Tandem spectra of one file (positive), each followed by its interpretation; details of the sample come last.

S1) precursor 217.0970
77.0383 | 5 = C6H5+ (loss of C6H8N2O2); 79.0552 | 4; 91.0541 | 99 = C7H7+ (loss of C5H6N2O2); 92.0580 | 14; 93.0702 | 9 = C7H9+ (loss of C5H4N2O2); 103.0543 | 19 = C8H7+ (loss of C4H6N2O2); 105.0430 | 5; 105.0695 | 25 = C8H9+ (loss of C4H4N2O2); 106.0746 | 3; 107.0497 | 12 = C7H7O+ (loss of C5H6N2O);
115.0536 | 97 = C9H7+ (loss of C3H6N2O2); 116.0614 | 100 = C9H8+•; 117.0675 | 15; 119.0505 | 4; 119.0852 | 5 = C9H11+ (loss of C3H2N2O2); 121.0638 | 3; 123.0814 | 6; 127.0525 | 4; 128.0615 | 53 = C10H8+•; 129.0688 | 29 = C10H9+ (loss of C2H4N2O2);
130.0784 | 6; 131.0484 | 44 = C9H7O+ (loss of C3H6N2O); 131.0847 | 10 = C10H11+ (loss of C2H2N2O2); 132.0538 | 7; 133.0669 | 8; 141.0705 | 4 = C11H9+ (loss of CH4N2O2); 143.0817 | 4; 144.0574 | 31 = C10H8O+•; 145.0640 | 41 = C10H9O+ (loss of C2H4N2O); 146.0715 | 20 = C10H10O+•;
147.0783 | 4; 155.0595 | 13 = C10H7N2+ (loss of C2H6O2); 159.0428 | 17 = C10H7O2+ (loss of C2H6N2); 159.0816 | 20; 160.0807 | 5; 161.0946 | 7
ID: Ion C12H13N2O2+, likely [M+H]+ of C12H12N2O2; structure open. Estimated probability 0.85. It comes off at 2.6 min.

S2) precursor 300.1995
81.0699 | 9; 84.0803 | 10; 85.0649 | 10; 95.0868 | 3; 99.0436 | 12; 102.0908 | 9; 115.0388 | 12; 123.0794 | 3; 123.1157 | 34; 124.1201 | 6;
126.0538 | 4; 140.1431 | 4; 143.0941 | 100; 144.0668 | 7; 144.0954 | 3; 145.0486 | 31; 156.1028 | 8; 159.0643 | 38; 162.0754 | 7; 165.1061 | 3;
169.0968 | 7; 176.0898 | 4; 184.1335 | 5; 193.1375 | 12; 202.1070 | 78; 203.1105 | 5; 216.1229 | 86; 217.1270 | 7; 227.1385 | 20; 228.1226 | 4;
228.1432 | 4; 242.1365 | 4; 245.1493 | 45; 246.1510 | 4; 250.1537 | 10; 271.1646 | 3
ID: By mass alone: 123.1157 C9H15+, 85.0649 C5H9O+, 84.0803 C5H10N+, 81.0699 C6H9+. It comes off at 2.6 min.

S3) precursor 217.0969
77.0388 | 4; 79.0535 | 5 = C6H7+ (loss of C6H6N2O2); 91.0539 | 100 = C7H7+ (loss of C5H6N2O2); 92.0585 | 5; 93.0699 | 3; 95.0476 | 7; 103.0531 | 20 = C8H7+ (loss of C4H6N2O2); 105.0438 | 9 = C6H5N2+ (loss of C6H8O2); 105.0689 | 19 = C8H9+ (loss of C4H4N2O2); 106.0469 | 3;
107.0501 | 11; 115.0534 | 62 = C9H7+ (loss of C3H6N2O2); 116.0609 | 97 = C9H8+•; 117.0675 | 18; 119.0867 | 4; 121.0635 | 4; 128.0612 | 61 = C10H8+•; 129.0692 | 27 = C10H9+ (loss of C2H4N2O2); 130.0742 | 4; 131.0479 | 56 = C9H7O+ (loss of C3H6N2O);
131.0849 | 15 = C10H11+ (loss of C2H2N2O2); 132.0544 | 11; 133.0617 | 5; 133.0992 | 4; 143.0829 | 3; 144.0555 | 31; 145.0645 | 36 = C10H9O+ (loss of C2H4N2O); 146.0715 | 22 = C10H10O+•; 147.0772 | 3; 155.0614 | 15;
159.0443 | 14 = C10H7O2+ (loss of C2H6N2); 159.0789 | 18; 161.0934 | 4; 173.0580 | 10; 174.0666 | 6; 176.0452 | 4
ID: Ion C12H13N2O2+, likely [M+H]+ of C12H12N2O2; structure open. Estimated probability 0.85. It comes off at 2.6 min.

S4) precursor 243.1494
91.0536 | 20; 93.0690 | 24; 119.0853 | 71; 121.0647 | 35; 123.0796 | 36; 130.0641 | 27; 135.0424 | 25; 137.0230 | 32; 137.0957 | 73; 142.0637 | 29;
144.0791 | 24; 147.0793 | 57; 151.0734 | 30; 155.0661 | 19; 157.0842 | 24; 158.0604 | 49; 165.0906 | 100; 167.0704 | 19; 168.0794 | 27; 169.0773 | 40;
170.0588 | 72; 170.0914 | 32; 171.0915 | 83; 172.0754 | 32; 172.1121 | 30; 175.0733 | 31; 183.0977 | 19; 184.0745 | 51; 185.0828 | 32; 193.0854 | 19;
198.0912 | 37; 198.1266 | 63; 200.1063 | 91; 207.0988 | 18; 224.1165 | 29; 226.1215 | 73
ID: Mass differences fit NH3 to 226.1215, CH3NO to 198.1266, C2H7N to 198.0912, C3H9N to 184.0745. By mass alone: 172.1121 C12H14N+, 171.0915 C11H11N2+, 130.0641 C9H8N+, 121.0647 C8H9O+, 119.0853 C9H11+, 93.0690 C7H9+, 91.0536 C7H7+. Often a marker: 130.0641 (indole methylene), 91.0536 (benzyl or tropylium); isomers are possible. It comes off at 2.6 min.

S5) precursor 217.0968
77.0385 | 5 = C6H5+ (loss of C6H8N2O2); 79.0546 | 4 = C6H7+ (loss of C6H6N2O2); 91.0537 | 100 = C7H7+ (loss of C5H6N2O2); 92.0572 | 6; 103.0533 | 22 = C8H7+ (loss of C4H6N2O2); 105.0433 | 6; 105.0703 | 13 = C8H9+ (loss of C4H4N2O2); 107.0488 | 7 = C7H7O+ (loss of C5H6N2O); 115.0537 | 69 = C9H7+ (loss of C3H6N2O2); 116.0607 | 80;
117.0682 | 12; 118.0773 | 3; 119.0476 | 7; 119.0837 | 4; 123.0798 | 3; 128.0610 | 49 = C10H8+•; 129.0679 | 20; 130.0754 | 4; 131.0484 | 33 = C9H7O+ (loss of C3H6N2O); 131.0840 | 11;
132.0539 | 9; 135.0434 | 3; 141.0698 | 5 = C11H9+ (loss of CH4N2O2); 144.0561 | 28 = C10H8O+•; 145.0637 | 23 = C10H9O+ (loss of C2H4N2O); 146.0717 | 19 = C10H10O+•; 147.0766 | 4; 155.0591 | 15 = C10H7N2+ (loss of C2H6O2); 159.0423 | 16; 159.0789 | 13;
160.0555 | 3; 160.0854 | 3; 161.0953 | 4; 173.0594 | 8 = C11H9O2+ (loss of CH4N2); 174.0658 | 8; 176.0463 | 6
ID: Ion C12H13N2O2+, likely [M+H]+ of C12H12N2O2; structure open. Estimated probability 0.85. It comes off at 2.6 min.

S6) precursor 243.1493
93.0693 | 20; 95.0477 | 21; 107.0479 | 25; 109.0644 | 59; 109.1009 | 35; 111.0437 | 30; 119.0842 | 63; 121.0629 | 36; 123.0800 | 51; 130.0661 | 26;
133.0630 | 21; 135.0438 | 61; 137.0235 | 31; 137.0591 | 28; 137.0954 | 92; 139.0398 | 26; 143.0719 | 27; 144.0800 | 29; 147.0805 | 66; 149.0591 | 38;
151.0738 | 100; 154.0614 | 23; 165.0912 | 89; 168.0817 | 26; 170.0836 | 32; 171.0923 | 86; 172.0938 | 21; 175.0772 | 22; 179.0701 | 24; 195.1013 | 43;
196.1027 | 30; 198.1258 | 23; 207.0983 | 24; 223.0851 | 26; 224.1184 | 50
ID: Ion formula probably C15H19N2O+. This scan alone may not settle the call. Some main peaks are unassigned, so the spectrum may be mixed. It comes off at 2.7 min.

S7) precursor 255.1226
68.9968 | 30 = C3HO2+ (loss of C10H18O3); 91.0541 | 46 = C7H7+ (loss of C6H12O5); 93.0714 | 21; 105.0697 | 60 = C8H9+ (loss of C5H10O5); 107.0837 | 22; 109.0646 | 21 = C7H9O+ (loss of C6H10O4); 111.0433 | 22 = C6H7O2+ (loss of C7H12O3); 117.0692 | 21 = C9H9+ (loss of C4H10O5); 119.0848 | 31 = C9H11+ (loss of C4H8O5); 121.0278 | 18 = C7H5O2+ (loss of C6H14O3);
121.0648 | 26 = C8H9O+ (loss of C5H10O4); 121.1007 | 47 = C9H13+ (loss of C4H6O5); 123.0428 | 19 = C7H7O2+ (loss of C6H12O3); 123.1159 | 45 = C9H15+ (loss of C4H4O5); 131.0822 | 27; 135.0431 | 71 = C8H7O2+ (loss of C5H12O3); 135.0786 | 48; 135.1159 | 19 = C10H15+ (loss of C3H4O5); 137.0606 | 27; 139.0376 | 55 = C7H7O3+ (loss of C6H12O2);
145.1005 | 50 = C11H13+ (loss of C2H6O5); 146.1024 | 18; 147.0800 | 30 = C10H11O+ (loss of C3H8O4); 149.0582 | 20; 149.0954 | 33 = C10H13O+ (loss of C3H6O4); 151.0388 | 19 = C8H7O3+ (loss of C5H12O2); 153.0563 | 20; 155.0692 | 24 = C8H11O3+ (loss of C5H8O2); 161.0581 | 30; 162.0648 | 19;
163.0738 | 22; 163.1099 | 59; 173.0971 | 20; 176.0809 | 26; 191.1068 | 100 = C12H15O2+ (loss of CH2O2 + H2O); 195.0990 | 21
ID: Ion C13H19O5+, likely [M+H]+ of C13H18O5; structure open. Estimated probability 0.80. It comes off at 2.7 min.

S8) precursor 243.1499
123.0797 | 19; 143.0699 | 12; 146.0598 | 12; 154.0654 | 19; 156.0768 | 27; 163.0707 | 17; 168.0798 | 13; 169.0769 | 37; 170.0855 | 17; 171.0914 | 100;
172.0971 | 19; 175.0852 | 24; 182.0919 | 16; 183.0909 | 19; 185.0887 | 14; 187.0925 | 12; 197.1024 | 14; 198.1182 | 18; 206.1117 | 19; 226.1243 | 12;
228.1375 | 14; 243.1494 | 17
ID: Ion formula probably C15H19N2O+. This scan alone may not settle the call. It comes off at 2.7 min.

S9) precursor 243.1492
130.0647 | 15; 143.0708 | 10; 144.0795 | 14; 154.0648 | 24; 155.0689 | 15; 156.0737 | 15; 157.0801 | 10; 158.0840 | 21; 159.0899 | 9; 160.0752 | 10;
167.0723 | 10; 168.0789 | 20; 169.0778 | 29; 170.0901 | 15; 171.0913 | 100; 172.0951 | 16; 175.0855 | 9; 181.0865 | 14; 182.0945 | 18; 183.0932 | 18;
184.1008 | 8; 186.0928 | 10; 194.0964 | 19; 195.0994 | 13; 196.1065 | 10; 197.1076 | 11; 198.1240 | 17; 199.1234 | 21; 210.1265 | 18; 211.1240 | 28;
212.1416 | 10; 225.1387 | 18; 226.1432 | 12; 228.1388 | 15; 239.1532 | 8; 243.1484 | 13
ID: Ion C15H19N2O+, likely [M+H]+ of C15H18N2O; structure open. It comes off at 2.8 min.

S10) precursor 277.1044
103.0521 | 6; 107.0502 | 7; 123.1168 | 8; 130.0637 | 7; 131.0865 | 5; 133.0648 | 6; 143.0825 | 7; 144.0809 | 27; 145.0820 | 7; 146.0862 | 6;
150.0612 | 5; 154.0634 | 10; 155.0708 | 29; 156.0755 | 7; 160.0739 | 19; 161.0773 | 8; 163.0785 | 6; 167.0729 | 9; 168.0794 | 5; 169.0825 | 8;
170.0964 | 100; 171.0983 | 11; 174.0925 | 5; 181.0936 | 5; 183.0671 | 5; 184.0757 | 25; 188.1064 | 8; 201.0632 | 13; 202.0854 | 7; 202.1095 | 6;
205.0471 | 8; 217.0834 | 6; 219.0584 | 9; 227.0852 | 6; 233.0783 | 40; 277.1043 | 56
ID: Composition C13H18NaO5+; not identified further. This ion alone may not settle the call. Some main peaks are unassigned, so the spectrum may be mixed. It comes off at 2.8 min.

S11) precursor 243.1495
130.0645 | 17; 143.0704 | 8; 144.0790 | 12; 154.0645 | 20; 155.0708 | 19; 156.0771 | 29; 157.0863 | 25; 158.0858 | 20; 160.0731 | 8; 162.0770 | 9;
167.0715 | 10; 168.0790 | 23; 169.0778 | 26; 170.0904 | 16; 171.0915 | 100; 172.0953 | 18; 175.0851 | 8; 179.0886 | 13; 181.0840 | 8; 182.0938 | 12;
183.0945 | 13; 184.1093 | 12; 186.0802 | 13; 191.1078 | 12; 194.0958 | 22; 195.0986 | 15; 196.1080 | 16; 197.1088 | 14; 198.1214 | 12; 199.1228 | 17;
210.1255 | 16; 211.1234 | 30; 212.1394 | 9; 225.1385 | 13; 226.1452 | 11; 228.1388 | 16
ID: Ion C15H19N2O+, likely [M+H]+ of C15H18N2O; structure open. Some main peaks are unassigned, so the spectrum may be mixed. It comes off at 2.8 min.

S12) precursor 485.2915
151.0747 | 19 = C9H11O2+; 168.0803 | 4 = C12H10N+; 169.0813 | 5; 171.0914 | 27 = C11H11N2+; 172.0941 | 4; 185.0716 | 6; 186.0900 | 10 = C12H12NO+; 187.0883 | 4; 193.0866 | 5; 211.0964 | 8 = C12H11N4+;
211.1226 | 12 = C14H15N2+; 212.1429 | 8 = C15H18N+; 221.0813 | 4 = C13H9N4+; 225.1381 | 7 = C15H17N2+; 226.1461 | 30 = C15H18N2+•; 227.1526 | 17 = C15H19N2+; 228.1597 | 7; 233.0790 | 9; 239.1177 | 5 = C15H15N2O+; 241.1333 | 6 = C15H17N2O+;
243.1489 | 56 = C15H19N2O+; 244.1515 | 11; 259.1451 | 3; 275.0895 | 8; 277.1047 | 27; 367.1969 | 3; 370.1922 | 5; 395.2231 | 5 = C26H27N4+ (loss of C4H10O2); 396.2091 | 11 = C28H28O2+•; 397.2105 | 4;
413.2336 | 78 = C26H29N4O+ (loss of C4H8O); 414.2380 | 25; 415.2404 | 4; 467.2809 | 15 = C30H35N4O+ (loss of H2O); 468.2811 | 6; 485.2916 | 100 = C30H37N4O2+ precursor
ID: Ion formula probably C30H37N4O2+. Estimated probability 0.62. It comes off at 2.8 min.

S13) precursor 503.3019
157.0757 | 14 = C10H9N2+; 159.0918 | 22 = C10H11N2+; 160.0749 | 14 = C10H10NO+; 171.0911 | 64 = C11H11N2+; 184.0738 | 13 = C10H8N4+•; 187.0858 | 52 = C11H11N2O+; 198.1272 | 14 = C14H16N+; 202.0864 | 34 = C12H12NO2+; 212.1073 | 14 = C14H14NO+; 212.1431 | 19 = C15H18N+;
214.1225 | 14 = C14H16NO+; 226.1444 | 14 = C12H20NO3+; 227.1534 | 26 = C15H19N2+; 243.1481 | 37 = C15H19N2O+; 253.1344 | 15 = C16H17N2O+; 259.1434 | 100 = C15H19N2O2+; 260.1476 | 21; 267.0837 | 57; 340.1835 | 14; 356.2137 | 16 = C26H28O+•;
368.2098 | 17 = C25H26N3+ (loss of C5H13NO3); 369.1860 | 20 = C26H25O2+ (loss of C4H14N4O); 370.1932 | 39 = C26H26O2+•; 371.1978 | 16; 384.2083 | 41 = C27H28O2+•; 385.2123 | 17; 396.2090 | 36 = C28H28O2+•; 397.2109 | 18; 413.2338 | 31 = C26H29N4O+ (loss of C4H10O2); 414.2365 | 16;
438.2526 | 15 = C29H32N3O+ (loss of CH7NO2); 442.2512 | 39; 456.2648 | 22 = C29H34N3O2+ (loss of CH5NO); 485.2923 | 22 = C30H37N4O2+ (loss of H2O); 501.2863 | 15; 503.3018 | 59 = C30H39N4O3+ precursor
ID: Ion formula probably C30H39N4O3+. This ion alone may not settle the call. Estimated probability 0.75. It comes off at 2.8 min.

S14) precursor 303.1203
93.0719 | 2; 98.0700 | 2; 117.0690 | 2 = C9H9+ (loss of C6H11NaO5); 121.0976 | 2; 123.0419 | 3 = C5H8NaO2+ (loss of C10H12O3); 123.0773 | 4 = C6H12NaO+ (loss of C9H8O4); 129.0367 | 2; 133.0974 | 2; 137.0956 | 3 = C9H13O+ (loss of C6H7NaO4); 144.0802 | 7;
149.0927 | 9 = C8H14NaO+ (loss of C7H6O4); 155.0680 | 2 = C6H12NaO3+ (loss of C9H8O2); 159.0925 | 3; 163.1100 | 4; 165.0872 | 33 = C8H14NaO2+ (loss of C7H6O3); 166.0802 | 2; 167.0712 | 2; 168.0712 | 2; 170.0577 | 2; 171.0921 | 7;
174.0781 | 2; 175.0345 | 2; 177.0167 | 29; 178.0185 | 2; 182.0799 | 2; 195.0270 | 8 = C7H8NaO5+ (loss of C8H12); 195.0963 | 7; 204.0384 | 4 = C9H9NaO4+•; 237.1001 | 2; 253.0171 | 2;
259.0937 | 6 = C13H16NaO4+ (loss of C2H4O); 261.0773 | 2; 273.1464 | 3; 285.1031 | 3; 301.1016 | 3; 303.1195 | 100 = C15H20NaO5+ precursor
ID: Ion formula probably C15H20NaO5+. Estimated probability 0.87. It comes off at 2.9 min.
Structure candidates for C15H20O5 [M+Na]+, most likely first: Phaseic acid, CC(C=CC1(O)C2(C)COC1(C)CC(=O)C2)=CC(=O)O, p=22%; other, p=78%

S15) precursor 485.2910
146.0593 | 3; 156.0797 | 3; 159.0908 | 2; 160.0751 | 12 = C10H10NO+; 171.0912 | 10 = C11H11N2+; 172.0756 | 2; 174.0543 | 4 = C10H8NO2+; 174.0906 | 5 = C11H12NO+; 184.0748 | 11 = C12H10NO+; 186.0908 | 2;
187.0861 | 48 = C11H11N2O+; 188.0896 | 5; 202.0859 | 32 = C12H12NO2+; 203.0882 | 3; 206.1178 | 3; 212.1050 | 2; 212.1427 | 10 = C15H18N+; 213.1446 | 2; 227.1541 | 8 = C15H19N2+; 228.1384 | 9 = C15H18NO+;
237.1119 | 2; 241.1335 | 4; 243.1493 | 8 = C15H19N2O+; 245.1647 | 2; 259.1440 | 100 = C15H19N2O2+; 260.1472 | 13; 370.2269 | 4 = C25H28N3+ (loss of C5H9NO2); 371.1987 | 5 = C26H27O2+ (loss of C4H10N4); 395.2131 | 2; 397.2394 | 5;
398.2238 | 8; 399.2268 | 2; 415.2491 | 12 = C26H31N4O+ (loss of C4H6O); 416.2520 | 3; 469.2955 | 2; 470.2818 | 4
ID: Ion formula probably C30H37N4O2+. This scan alone may not settle the call. Estimated probability 0.68. It comes off at 2.9 min.
Structure candidates for C30H36N4O2 [M+H]+, most likely first: 2,4-bis[8-(butylamino)quinolin-4-yl]cyclobutane-1,3-diol, CCCCNc1cccc2c(C3C(O)C(c4ccnc5c(NCCCC)cccc45)C3O)ccnc12, p=9%; Cc1cc2c(O)c(c1)C=NC1CCCCC1N=Cc1cc(C)cc(c1O)C=NC1CCCCC1N=C2, p=6%; other, p=85%

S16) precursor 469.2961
157.0760 | 3; 158.0836 | 19 = C10H10N2+•; 159.0882 | 4; 171.0912 | 25 = C11H11N2+; 172.0940 | 3; 186.0909 | 5 = C12H12NO+; 198.1272 | 6 = C14H16N+; 199.1242 | 3; 212.1433 | 6 = C15H18N+; 225.1379 | 3;
227.1539 | 100 = C15H19N2+; 228.1569 | 18; 241.1335 | 5 = C15H17N2O+; 243.1493 | 27 = C15H19N2O+; 244.1525 | 5; 313.1345 | 3; 325.1698 | 3; 352.1842 | 4; 353.1893 | 7 = C26H25O+ (loss of C4H12N4); 354.1960 | 17 = C24H24N3+ (loss of C6H13NO);
355.1998 | 5; 367.2116 | 2; 368.2118 | 8 = C25H26N3+ (loss of C5H11NO); 369.2147 | 3; 380.2117 | 8 = C26H26N3+ (loss of C4H11NO); 381.2150 | 3; 383.2117 | 3; 395.2124 | 21 = C27H27N2O+ (loss of C3H10N2); 396.2162 | 7; 397.2384 | 60 = C26H29N4+ (loss of C4H8O);
398.2423 | 19; 399.2454 | 3; 412.2386 | 12 = C27H30N3O+ (loss of C3H7N); 413.2412 | 4; 452.2713 | 4; 469.2966 | 43 = C30H37N4O+ precursor
ID: Ion C30H37N4O+, likely [M+H]+ of C30H36N4O; structure open. Estimated probability 0.76. It comes off at 3.0 min.

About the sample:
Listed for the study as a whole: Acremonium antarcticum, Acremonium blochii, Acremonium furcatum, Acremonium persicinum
Acquired on: impact HD
Preparation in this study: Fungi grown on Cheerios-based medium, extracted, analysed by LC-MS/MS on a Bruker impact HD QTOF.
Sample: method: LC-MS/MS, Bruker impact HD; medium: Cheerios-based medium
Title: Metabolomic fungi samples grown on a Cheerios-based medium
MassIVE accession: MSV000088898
